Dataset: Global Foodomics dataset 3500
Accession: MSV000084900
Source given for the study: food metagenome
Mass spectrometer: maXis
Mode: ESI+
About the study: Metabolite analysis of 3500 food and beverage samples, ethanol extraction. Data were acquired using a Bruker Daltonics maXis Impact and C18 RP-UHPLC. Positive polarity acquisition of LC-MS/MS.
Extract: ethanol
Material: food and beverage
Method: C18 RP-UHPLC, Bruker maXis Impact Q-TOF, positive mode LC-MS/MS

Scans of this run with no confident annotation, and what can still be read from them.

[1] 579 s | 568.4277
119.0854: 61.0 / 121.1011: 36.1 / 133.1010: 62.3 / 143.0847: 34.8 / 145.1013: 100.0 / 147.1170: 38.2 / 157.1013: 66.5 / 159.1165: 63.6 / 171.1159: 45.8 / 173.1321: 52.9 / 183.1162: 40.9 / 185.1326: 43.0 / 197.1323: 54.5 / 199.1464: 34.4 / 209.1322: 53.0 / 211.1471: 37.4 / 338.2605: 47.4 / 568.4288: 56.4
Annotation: Small ions: 173.1321 C13H17+, 159.1165 C12H15+, 157.1013 C12H13+, 147.1170 C11H15+, 145.1013 C11H13+, 133.1010 C10H13+, 121.1011 C9H13+, 119.0854 C9H11+. Tentative formulas, best first: C36H59NO2P+ (96% of fragment height).

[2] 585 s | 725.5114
81.0707: 7.4 = C6H9+ / 95.0880: 11.4 / 109.1019: 8.5 = C8H13+ / 135.1180: 7.8 / 147.1176: 7.5 = C11H15+ / 148.9969: 15.1 / 151.1490: 6.9 = C11H19+ / 155.0124: 6.7 / 263.2345: 17.5 / 337.1058: 14.4 / 337.2735: 16.9 = C21H37O3+ / 596.4784: 14.4 / 597.4863: 21.3 / 598.4827: 11.4 / 599.5037: 100.0 = C39H67O4+ / 600.5090: 44.6 / 601.5143: 23.3 / 723.4793: 7.3
Annotation: Ion C41H74O8P+, likely [M+H]+ of C41H73O8P; structure open. Confidence 0.94.
Chance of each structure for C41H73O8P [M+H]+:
CCCCCC=CCC=CCCCCCCCC(=O)OCC(COP(=O)(O)OCC)OC(=O)CCCCCCCC=CCC=CCCCCC 0.30
CCC=CCC=CCC=CCCCCCCCCCC(=O)OC(COC(=O)CCCCCCCC=CCCCCCC)COP(=O)(O)OCC 0.09
something else 0.61

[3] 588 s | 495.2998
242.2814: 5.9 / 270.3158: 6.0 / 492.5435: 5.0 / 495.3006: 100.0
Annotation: Ion formula probably C33H39N2O2+. A better scan would help confirm this.

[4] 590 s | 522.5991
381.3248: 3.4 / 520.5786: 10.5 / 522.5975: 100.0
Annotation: Ion formula probably C36H76N+.

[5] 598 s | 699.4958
121.1006: 3.7 / 135.1160: 5.1 = C10H15+ / 149.1336: 3.5 / 155.0087: 3.6 / 183.0399: 6.7 / 239.2361: 4.7 = C16H31O+ / 261.2225: 9.2 = C18H29O+ / 262.2253: 3.2 / 313.2737: 9.5 = C19H37O3+ / 317.2435: 4.7 / 335.2573: 7.8 = C21H35O3+ / 336.2454: 3.1 / 573.4880: 100.0 = C37H65O4+ / 574.4914: 44.8 / 575.4968: 13.7 / 576.5040: 4.9
Annotation: Tentatively CCC=CCC=CCC=CCCCCCCCC(=O)OC(COC(=O)CCCCCCCCCCCCCCC)COP(=O)(O)OCC or a related isomer (C39H71O8P, [M+H]+). Likely class: Glycerophospholipids. Confidence 0.68.
Chance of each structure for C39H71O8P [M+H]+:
CCC=CCC=CCC=CCCCCCCCC(=O)OC(COC(=O)CCCCCCCCCCCCCCC)COP(=O)(O)OCC 0.68
CCC=CCC=CCC=CCCCCCCCC(=O)OCC(COP(=O)(O)OCC)OC(=O)CCCCCCCCCCCCCCC (in silico) 0.04
something else 0.28

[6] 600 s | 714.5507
137.1323: 5.2 = C10H17+ / 245.2258: 9.3 = C18H29+ / 250.2513: 10.3 = C17H32N+ / 262.2517: 100.0 = C18H32N+ / 263.2553: 19.0 / 272.2590: 7.0 = C16H34NO2+ / 280.2631: 18.1 = C18H34NO+ / 504.4780: 6.1 = C33H62NO2+ / 516.4791: 29.4 = C34H62NO2+ / 517.4824: 8.3 / 518.4851: 6.2 / 534.4886: 13.5 = C34H64NO3+ / 535.4965: 8.4 / 573.4860: 39.1 = C37H65O4+ / 574.4944: 14.6 = C37H66O4+• / 575.5021: 33.3 = C37H67O4+ / 576.5060: 9.6 / 696.5391: 5.0 = C40H74NO8+
Annotation: A weak lead: HexCer 34:2;O3, C40H75NO9, [M+H]+. Confidence 0.52.

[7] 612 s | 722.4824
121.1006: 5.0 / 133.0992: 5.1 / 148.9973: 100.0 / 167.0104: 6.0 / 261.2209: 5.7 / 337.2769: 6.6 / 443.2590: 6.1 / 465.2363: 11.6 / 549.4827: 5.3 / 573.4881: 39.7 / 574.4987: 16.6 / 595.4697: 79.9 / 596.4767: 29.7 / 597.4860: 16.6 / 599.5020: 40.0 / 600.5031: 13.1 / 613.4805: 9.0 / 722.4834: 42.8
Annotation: Ion C39H71NaO8P+, likely [M+Na]+ of C39H71O8P; structure open. What was isolated is the M+1 isotope of that ion. Confidence 0.75.

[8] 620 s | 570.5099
60.0479: 8.7 / 95.0851: 7.9 = C7H11+ / 245.2262: 12.1 = C18H29+ / 250.2547: 9.4 = C17H32N+ / 262.2526: 79.2 = C18H32N+ / 263.2536: 23.4 / 268.2638: 8.8 = C17H34NO+ / 272.2540: 13.9 / 280.2640: 85.3 = C18H34NO+ / 281.2682: 21.9 / 298.2735: 56.2 = C18H36NO2+ / 299.2749: 14.4 / 316.2874: 9.0 / 534.4881: 30.0 = C34H64NO3+ / 535.4941: 13.2 / 552.4971: 100.0 = C34H66NO4+ / 553.5018: 39.7 / 570.5072: 11.2 = C34H68NO5+ precursor
Annotation: Ion C34H68NO5+, likely [M+H]+ of C34H67NO5; structure open. Confidence 0.99.

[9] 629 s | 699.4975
95.0857: 3.8 / 109.1012: 5.4 = C8H13+ / 121.1023: 3.3 / 135.1170: 5.9 = C10H15+ / 149.1332: 3.5 / 155.0108: 3.3 / 183.0399: 12.2 / 239.2347: 10.8 / 261.2205: 9.8 = C18H29O+ / 313.2724: 15.1 = C19H37O3+ / 317.2521: 3.9 / 335.2608: 5.4 / 573.4886: 100.0 = C37H65O4+ / 574.4918: 52.0 = C37H66O4+• / 575.4975: 13.8 / 576.5037: 3.3 / 599.5033: 5.4 = C39H67O4+
Annotation: Tentatively CCC=CCC=CCC=CCCCCCCCC(=O)OC(COC(=O)CCCCCCCCCCCCCCC)COP(=O)(O)OCC or a related isomer (C39H71O8P, [M+H]+). Likely class: Glycerophospholipids. Confidence 0.68.
Chance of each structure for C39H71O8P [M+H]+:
CCC=CCC=CCC=CCCCCCCCC(=O)OC(COC(=O)CCCCCCCCCCCCCCC)COP(=O)(O)OCC 0.68
CCC=CCC=CCC=CCCCCCCCC(=O)OCC(COP(=O)(O)OCC)OC(=O)CCCCCCCCCCCCCCC (in silico) 0.04
something else 0.28

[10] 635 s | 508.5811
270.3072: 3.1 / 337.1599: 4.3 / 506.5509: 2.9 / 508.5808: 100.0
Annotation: Ion formula C35H74N+; adduct and structure open. A better scan would help confirm this.

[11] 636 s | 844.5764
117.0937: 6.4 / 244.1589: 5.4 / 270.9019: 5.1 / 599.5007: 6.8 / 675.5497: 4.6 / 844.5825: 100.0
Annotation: Ion formula probably C47H84NNaO8P+.

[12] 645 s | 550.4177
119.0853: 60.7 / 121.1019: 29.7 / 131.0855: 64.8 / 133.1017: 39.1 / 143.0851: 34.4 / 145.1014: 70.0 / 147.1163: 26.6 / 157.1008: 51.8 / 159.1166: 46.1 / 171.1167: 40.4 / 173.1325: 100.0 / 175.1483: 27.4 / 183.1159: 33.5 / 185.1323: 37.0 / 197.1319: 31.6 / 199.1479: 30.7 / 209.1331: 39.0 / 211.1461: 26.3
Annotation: Small ions: 173.1325 C13H17+, 171.1167 C13H15+, 159.1166 C12H15+, 157.1008 C12H13+, 147.1163 C11H15+, 145.1014 C11H13+, 143.0851 C11H11+, 133.1017 C10H13+, 131.0855 C10H11+, 121.1019 C9H13+, 119.0853 C9H11+.

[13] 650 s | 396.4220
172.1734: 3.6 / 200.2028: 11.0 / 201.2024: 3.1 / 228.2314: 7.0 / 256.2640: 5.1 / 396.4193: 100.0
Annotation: Ion formula C26H54NO+; adduct and structure open. A better scan would help confirm this.

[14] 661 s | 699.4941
81.0716: 4.0 / 109.1012: 4.1 = C8H13+ / 121.1019: 6.0 = C9H13+ / 135.1142: 4.4 / 183.0402: 10.0 / 190.9022: 6.3 / 203.0488: 8.9 / 261.2219: 8.1 = C18H29O+ / 313.2740: 10.2 = C19H37O3+ / 317.2520: 5.4 / 335.2546: 4.7 / 573.4888: 100.0 = C37H65O4+ / 574.4907: 37.2 / 575.5030: 18.1 = C37H67O4+ / 576.4981: 5.2 / 696.6865: 4.1
Annotation: Tentatively CCC=CCC=CCC=CCCCCCCCC(=O)OC(COC(=O)CCCCCCCCCCCCCCC)COP(=O)(O)OCC or a related isomer (C39H71O8P, [M+H]+). Likely class: Glycerophospholipids. Confidence 0.67.
Chance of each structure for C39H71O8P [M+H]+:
CCC=CCC=CCC=CCCCCCCCC(=O)OC(COC(=O)CCCCCCCCCCCCCCC)COP(=O)(O)OCC 0.67
CCC=CCC=CCC=CCCCCCCCC(=O)OCC(COP(=O)(O)OCC)OC(=O)CCCCCCCCCCCCCCC (in silico) 0.04
something else 0.29

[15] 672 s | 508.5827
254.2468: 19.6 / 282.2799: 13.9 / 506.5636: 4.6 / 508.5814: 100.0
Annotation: Ion formula probably C35H74N+. A better scan would help confirm this.

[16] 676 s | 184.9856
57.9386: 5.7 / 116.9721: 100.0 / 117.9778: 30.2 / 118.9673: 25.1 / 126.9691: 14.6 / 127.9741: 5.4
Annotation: Reads as inorganic or metal-containing ion. Confidence 0.80.

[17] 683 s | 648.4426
186.1203: 3.2 / 351.2294: 5.1 / 409.2660: 3.9 = C23H39NO3S+• / 438.2900: 6.5 = C27H43NaOS+• / 438.7879: 3.1 / 447.2839: 3.5 = C28H40NaO3+ / 496.3306: 4.3 / 563.3842: 3.2 / 648.4376: 100.0 = C39H63NNaO3S+ precursor
Annotation: Ion formula probably C39H63NNaO3S+. A better scan would help confirm this. Confidence 0.70.

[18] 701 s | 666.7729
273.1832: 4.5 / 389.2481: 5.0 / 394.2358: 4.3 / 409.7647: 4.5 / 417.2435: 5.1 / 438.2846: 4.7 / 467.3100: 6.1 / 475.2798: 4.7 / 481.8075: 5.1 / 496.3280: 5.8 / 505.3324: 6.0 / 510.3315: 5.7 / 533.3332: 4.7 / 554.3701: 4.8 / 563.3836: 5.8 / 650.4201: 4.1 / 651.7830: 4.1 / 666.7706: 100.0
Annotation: Reads as inorganic or metal-containing ion. A better scan would help confirm this. Confidence 0.74.

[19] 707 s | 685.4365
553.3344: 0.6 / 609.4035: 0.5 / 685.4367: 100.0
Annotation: Ion formula probably C42H63NaO4P+. This ion alone may not settle the call.

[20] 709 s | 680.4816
439.2039: 15.1 = C26H32O4P+ / 440.2060: 5.3 / 495.2674: 70.8 = C30H40O4P+ / 496.2693: 22.4 / 497.2737: 3.6 / 551.3284: 100.0 = C34H48O4P+ / 552.3317: 36.6 / 553.3369: 5.5 / 607.3926: 83.8 = C38H56O4P+ / 608.3952: 37.7 / 609.3973: 7.1 / 663.4553: 62.0 = C42H64O4P+ / 664.4584: 31.8 = C42H65O4P+• / 665.4584: 5.7
Annotation: [M+NH4]+ of C42H63O4P, probably Tris(2,4-di-tert-butylphenyl)phosphate, CC(C)(C)c1ccc(OP(=O)(Oc2ccc(C(C)(C)C)cc2C(C)(C)C)Oc2ccc(C(C)(C)C)cc2C(C)(C)C)c(C(C)(C)C)c1. Likely class: Organic phosphoric acids and derivatives. Confidence 0.80.
Chance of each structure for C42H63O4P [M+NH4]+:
Tris(2,4-di-tert-butylphenyl)phosphate, CC(C)(C)c1ccc(OP(=O)(Oc2ccc(C(C)(C)C)cc2C(C)(C)C)Oc2ccc(C(C)(C)C)cc2C(C)(C)C)c(C(C)(C)C)c1 0.80
something else 0.20

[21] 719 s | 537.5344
281.2941: 12.9 = C18H37N2+ / 282.2786: 100.0 = C18H36NO+ / 283.2813: 21.2 / 299.3054: 21.6 = C18H39N2O+ / 300.3084: 5.5
Annotation: Tentatively N-[2-(hexadecanoylamino)ethyl]hexadecanamide, CCCCCCCCCCCCCCCC(=O)NCCNC(=O)CCCCCCCCCCCCCCC or a related isomer (C34H68N2O2, [M+H]+). Likely class: Fatty Acyls. Confidence 0.68.
Chance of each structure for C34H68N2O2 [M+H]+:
N-[2-(hexadecanoylamino)ethyl]hexadecanamide, CCCCCCCCCCCCCCCC(=O)NCCNC(=O)CCCCCCCCCCCCCCC 0.68
something else 0.32

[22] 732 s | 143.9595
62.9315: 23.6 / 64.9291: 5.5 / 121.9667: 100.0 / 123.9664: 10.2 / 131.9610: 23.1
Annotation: Reads as inorganic or metal-containing ion. Confidence 0.80.

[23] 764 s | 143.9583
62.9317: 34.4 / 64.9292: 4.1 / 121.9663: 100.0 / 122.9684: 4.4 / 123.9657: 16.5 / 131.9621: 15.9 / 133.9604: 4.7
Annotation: Reads as inorganic or metal-containing ion. Confidence 0.80.

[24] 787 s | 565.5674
158.9639: 3.7 / 281.2956: 15.2 = C18H37N2+ / 282.2786: 100.0 = C18H36NO+ / 283.2814: 21.6 / 299.3078: 28.1 = C18H39N2O+ / 300.3038: 3.4 / 309.3247: 14.6 = C20H41N2+ / 310.3108: 97.4 = C20H40NO+ / 311.3145: 18.4 / 312.3267: 3.2 / 327.3361: 17.3 = C20H43N2O+ / 328.3409: 7.7 / 330.8428: 3.5 / 365.1086: 3.5 / 563.3683: 3.2 / 565.5757: 6.2
Annotation: Tentatively N-[2-(hexadecanoylamino)ethyl]octadecanamide, CCCCCCCCCCCCCCCCCC(=O)NCCNC(=O)CCCCCCCCCCCCCCC or a related isomer (C36H72N2O2, [M+H]+). Likely class: Fatty Acyls. Confidence 0.55.
Chance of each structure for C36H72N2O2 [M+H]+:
N-[2-(hexadecanoylamino)ethyl]octadecanamide, CCCCCCCCCCCCCCCCCC(=O)NCCNC(=O)CCCCCCCCCCCCCCC 0.55
something else 0.45

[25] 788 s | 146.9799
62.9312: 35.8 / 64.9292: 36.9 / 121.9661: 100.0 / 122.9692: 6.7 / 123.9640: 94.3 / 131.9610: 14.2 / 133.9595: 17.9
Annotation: Reads as inorganic or metal-containing ion. Confidence 0.80.
